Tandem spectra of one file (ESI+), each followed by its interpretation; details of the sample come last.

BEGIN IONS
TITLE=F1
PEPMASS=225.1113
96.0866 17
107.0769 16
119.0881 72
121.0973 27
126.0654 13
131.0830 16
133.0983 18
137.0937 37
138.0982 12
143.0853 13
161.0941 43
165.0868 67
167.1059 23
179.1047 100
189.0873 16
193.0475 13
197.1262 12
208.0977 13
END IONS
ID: Composition C12H17O4+; not identified further. This scan alone may not settle the call. Much of the strong signal is not assigned to this ion. Eluted at 150 s.

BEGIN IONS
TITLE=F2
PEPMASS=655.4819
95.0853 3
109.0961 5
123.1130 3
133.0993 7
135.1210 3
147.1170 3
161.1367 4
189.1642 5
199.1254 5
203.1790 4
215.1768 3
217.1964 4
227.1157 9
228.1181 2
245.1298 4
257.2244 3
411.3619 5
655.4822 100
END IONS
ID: By mass alone: 147.1170 C11H15+, 95.0853 C7H11+. Formula: undetermined. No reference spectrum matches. Eluted at 481 s.

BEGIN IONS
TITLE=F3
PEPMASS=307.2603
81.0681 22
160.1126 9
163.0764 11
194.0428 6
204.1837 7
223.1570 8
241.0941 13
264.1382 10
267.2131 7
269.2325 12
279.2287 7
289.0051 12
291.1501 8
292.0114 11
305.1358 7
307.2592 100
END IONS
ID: Composition C18H36NaO2+; not identified further. This ion alone may not settle the call. Eluted at 454 s.

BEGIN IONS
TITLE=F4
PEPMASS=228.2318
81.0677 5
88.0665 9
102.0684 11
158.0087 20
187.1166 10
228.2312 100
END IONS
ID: Best ion formula, uncertain: C14H30NO+. Eluted at 320 s.

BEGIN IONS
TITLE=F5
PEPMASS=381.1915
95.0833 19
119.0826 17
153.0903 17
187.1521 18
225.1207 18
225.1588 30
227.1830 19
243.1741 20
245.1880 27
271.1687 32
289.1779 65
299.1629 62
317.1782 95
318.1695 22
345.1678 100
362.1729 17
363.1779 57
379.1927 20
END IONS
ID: Likely formula C20H28O7 ([M+H]+, ion C20H29O7+). Eluted at 146 s.

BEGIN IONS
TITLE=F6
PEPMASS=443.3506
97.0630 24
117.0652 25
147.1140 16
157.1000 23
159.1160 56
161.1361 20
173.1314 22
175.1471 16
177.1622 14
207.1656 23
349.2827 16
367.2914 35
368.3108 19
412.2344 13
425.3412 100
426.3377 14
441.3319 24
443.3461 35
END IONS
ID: Composition C29H47O3+; not identified further. Eluted at 295 s.

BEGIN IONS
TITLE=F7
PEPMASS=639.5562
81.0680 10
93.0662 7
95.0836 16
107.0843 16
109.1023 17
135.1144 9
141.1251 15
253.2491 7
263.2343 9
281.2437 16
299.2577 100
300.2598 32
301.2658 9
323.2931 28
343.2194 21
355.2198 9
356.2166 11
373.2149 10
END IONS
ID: Formula: undetermined. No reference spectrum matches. Eluted at 344 s.

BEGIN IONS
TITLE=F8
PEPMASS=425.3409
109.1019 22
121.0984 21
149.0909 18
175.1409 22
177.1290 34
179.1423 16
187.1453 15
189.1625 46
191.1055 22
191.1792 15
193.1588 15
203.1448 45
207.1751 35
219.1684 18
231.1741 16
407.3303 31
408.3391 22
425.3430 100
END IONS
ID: Composition C29H45O2+; not identified further. Eluted at 327 s.

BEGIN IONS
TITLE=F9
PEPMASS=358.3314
81.0687 9 C6H9+
119.0844 8 C9H11+
145.0826 8
147.0784 8
152.1532 9
189.1077 8
268.2977 7 C18H38N+ loss of C3H6O3
280.2972 25 C19H38N+ loss of C2H6O3
281.3067 13
293.1793 8
298.3084 26 C19H40NO+ loss of C2H4O2
299.3086 14
301.3214 7
309.1658 7
323.3202 15
340.3206 100 C21H42NO2+ loss of H2O
341.3265 19
347.2043 7
END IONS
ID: Likely formula C21H43NO3 ([M+H]+, ion C21H44NO3+). Estimated probability 0.74. Eluted at 356 s.

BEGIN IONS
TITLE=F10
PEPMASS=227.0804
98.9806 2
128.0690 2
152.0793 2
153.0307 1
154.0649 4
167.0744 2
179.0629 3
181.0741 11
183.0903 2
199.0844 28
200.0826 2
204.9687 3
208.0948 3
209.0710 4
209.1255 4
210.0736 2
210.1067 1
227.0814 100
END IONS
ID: Likely formula C13H10N2O2 ([M+H]+, ion C13H11N2O2+). Eluted at 146 s.

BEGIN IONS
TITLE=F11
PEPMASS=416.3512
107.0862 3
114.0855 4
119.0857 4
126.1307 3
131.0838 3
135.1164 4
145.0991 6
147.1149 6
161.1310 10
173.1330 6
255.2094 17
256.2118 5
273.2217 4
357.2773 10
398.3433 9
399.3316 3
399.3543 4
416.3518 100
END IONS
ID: Composition C27H46NO2+; not identified further. This scan alone may not settle the call. Eluted at 232 s.

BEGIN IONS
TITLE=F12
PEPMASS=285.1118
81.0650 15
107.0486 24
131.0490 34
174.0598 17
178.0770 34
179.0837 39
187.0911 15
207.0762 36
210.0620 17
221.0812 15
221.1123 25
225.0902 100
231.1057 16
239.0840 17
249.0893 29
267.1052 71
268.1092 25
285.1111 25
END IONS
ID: Likely formula C17H16O4 ([M+H]+, ion C17H17O4+). Eluted at 160 s.

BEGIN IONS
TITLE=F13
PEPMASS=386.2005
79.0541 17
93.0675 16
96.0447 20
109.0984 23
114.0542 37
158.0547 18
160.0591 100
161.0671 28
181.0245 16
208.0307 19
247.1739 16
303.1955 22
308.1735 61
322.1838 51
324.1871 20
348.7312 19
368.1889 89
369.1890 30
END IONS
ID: Neutral losses: H2O to 368.1889, CH2O2 + H2O to 322.1838. By mass alone: 114.0542 C5H8NO2+, 96.0447 C5H6NO+, 79.0541 C6H7+. Formula: undetermined. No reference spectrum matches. Eluted at 189 s.

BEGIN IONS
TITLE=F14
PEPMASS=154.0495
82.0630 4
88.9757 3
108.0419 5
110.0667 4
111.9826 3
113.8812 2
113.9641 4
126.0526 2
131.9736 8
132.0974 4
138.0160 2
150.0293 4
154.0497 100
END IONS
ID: Best ion formula, uncertain: C7H8NO3+. This scan alone may not settle the call. Eluted at 34 s.

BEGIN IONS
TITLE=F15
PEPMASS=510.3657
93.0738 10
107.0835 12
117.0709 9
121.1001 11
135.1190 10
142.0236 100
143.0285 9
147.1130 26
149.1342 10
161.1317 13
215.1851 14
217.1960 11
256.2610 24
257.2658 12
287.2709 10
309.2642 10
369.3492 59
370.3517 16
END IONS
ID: By mass alone: 161.1317 C12H17+, 121.1001 C9H13+. Formula: undetermined. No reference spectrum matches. Eluted at 375 s.

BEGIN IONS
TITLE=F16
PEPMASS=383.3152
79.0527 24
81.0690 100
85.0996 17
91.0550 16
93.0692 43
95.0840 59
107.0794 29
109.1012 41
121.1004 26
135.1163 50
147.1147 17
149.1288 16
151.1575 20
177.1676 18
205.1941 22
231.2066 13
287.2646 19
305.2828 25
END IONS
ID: Composition C23H43O4+; not identified further. Eluted at 387 s.

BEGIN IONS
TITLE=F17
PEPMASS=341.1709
86.0932 13
119.0850 10 C9H11+
126.0888 13
136.0744 19 C8H10NO+
145.0667 13
164.0698 97 C9H10NO2+
173.1053 13
182.0804 100 C9H12NO3+
183.0838 10
208.0555 12
214.1050 11
233.0927 11
257.0769 10 C10H13N2O6+ loss of C6H12
278.1359 10 C15H20NO4+ loss of CH5NO2
322.1295 16
324.1837 15
325.1233 11
339.1899 37
END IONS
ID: Best ion formula, uncertain: C16H25N2O6+. This ion alone may not settle the call. Estimated probability 0.72. Eluted at 155 s.

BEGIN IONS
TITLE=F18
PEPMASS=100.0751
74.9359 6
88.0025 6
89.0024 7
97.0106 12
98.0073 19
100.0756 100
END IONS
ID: Best ion formula, uncertain: C5H10NO+. This scan alone may not settle the call. Eluted at 32 s.

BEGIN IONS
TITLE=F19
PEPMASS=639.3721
211.1217 20 C14H15N2+
224.1305 9
225.1408 6
269.1288 9 C16H17N2O2+
285.1606 22
286.1597 9
301.1514 25
302.1598 7 C14H24NO6+
329.1509 7
343.1659 18
344.1731 60 C22H22N3O+
345.1764 13
468.2478 74 C26H34N3O5+
469.2571 17 C28H37O6+
593.3333 100 C33H45N4O6+ loss of C2H6O
594.3358 33
595.3375 9
639.3702 8 C35H51N4O7+ (precursor)
END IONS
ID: Likely formula C35H50N4O7 ([M+H]+, ion C35H51N4O7+). Class: Tetrapyrroles and derivatives. This scan alone may not settle the call. Estimated probability 0.87. Eluted at 179 s.

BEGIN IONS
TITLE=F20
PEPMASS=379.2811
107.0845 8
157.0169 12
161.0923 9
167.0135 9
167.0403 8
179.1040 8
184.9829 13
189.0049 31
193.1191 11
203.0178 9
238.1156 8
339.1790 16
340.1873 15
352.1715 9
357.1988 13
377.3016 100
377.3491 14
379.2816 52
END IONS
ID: By mass alone: 107.0845 C8H11+. Formula: undetermined. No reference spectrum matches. Eluted at 420 s.

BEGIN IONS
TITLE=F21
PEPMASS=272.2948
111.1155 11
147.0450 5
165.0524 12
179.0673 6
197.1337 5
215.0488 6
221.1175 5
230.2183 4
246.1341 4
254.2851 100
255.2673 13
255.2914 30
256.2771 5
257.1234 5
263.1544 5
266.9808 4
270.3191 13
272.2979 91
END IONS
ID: Neutral losses: NH3 to 255.2673. Formula: undetermined. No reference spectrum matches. Eluted at 268 s.

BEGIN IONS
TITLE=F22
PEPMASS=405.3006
109.1020 4
115.9612 4
123.0810 5 C8H11O+
137.1313 6 C10H17+
142.1232 5
149.0944 4
151.0750 100 C9H11O2+
152.0810 9
161.1312 3
163.1155 4
177.0900 4 C11H13O2+
187.1087 4
191.1058 19 C12H15O2+
205.1147 5
263.1696 4
314.1769 4
386.2806 6
387.2883 14 C25H39O3+ loss of H2O
END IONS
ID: Tentatively 11'-Carboxy-gamma-chromanol, Cc1c(O)cc2c(c1C)OC(C)(CCCC(C)CCCC(C)CCC(=O)O)CC2 or a related isomer (C25H40O4, [M+H]+). Estimated probability 0.67. Eluted at 357 s.
Candidates for C25H40O4 [M+H]+, with the chance of each: 11'-Carboxy-gamma-chromanol, Cc1c(O)cc2c(c1C)OC(C)(CCCC(C)CCCC(C)CCC(=O)O)CC2 0.67; none of these 0.33

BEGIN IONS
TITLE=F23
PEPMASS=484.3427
110.0592 35 C6H8NO+
131.0809 9
151.1086 9
159.1163 32 C12H15+
203.1442 15
215.1299 9
227.1771 21
229.1581 9 C16H21O+
229.1999 12
245.2057 9
313.2701 12
321.2506 9
339.2657 24 C24H35O+
340.2663 21
404.1942 9
448.3192 100 C30H42NO2+ loss of 2 H2O
449.3178 13
466.3351 12
END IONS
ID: Best ion formula, uncertain: C30H46NO4+. Class: Steroids and steroid derivatives. Estimated probability 0.57. Eluted at 296 s.
Candidates for C30H45NO4 [M+H]+, with the chance of each: CC(CCC(=O)Nc1ccccc1)C1CCC2C3C(O)CC4CC(O)CCC4(C)C3CC(O)C12C 0.32; none of these 0.68

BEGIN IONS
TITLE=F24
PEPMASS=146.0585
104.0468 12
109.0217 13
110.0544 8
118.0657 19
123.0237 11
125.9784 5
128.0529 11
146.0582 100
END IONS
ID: Neutral losses: C2H2O to 104.0468. Formula: undetermined. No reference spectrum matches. Eluted at 131 s.

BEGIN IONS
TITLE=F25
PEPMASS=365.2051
106.0667 13
107.0859 12 C8H11+
133.0568 10
136.0750 9 C8H10NO+
148.0732 51
166.0866 89 C9H12NO2+
167.0869 17
194.0815 24 C10H12NO3+
231.1506 26
259.1384 22
273.1604 60 C16H21N2O2+ loss of C3H8O3
274.1646 21
291.1704 100 C16H23N2O3+ loss of C3H6O2
300.1301 10
301.1555 44 C17H21N2O3+ loss of C2H8O2
319.1685 59
320.1691 11
363.1836 29
END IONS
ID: Best ion formula, uncertain: C19H29N2O5+. Estimated probability 0.76. Eluted at 179 s.

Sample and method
Source: Homo sapiens
Mass spectrometer: maXis
This injection: extract: methanol-water (1:1); method: reverse phase C18, ESI positive, maXis II; clinical group: healthy; material: feces
Title: twin study
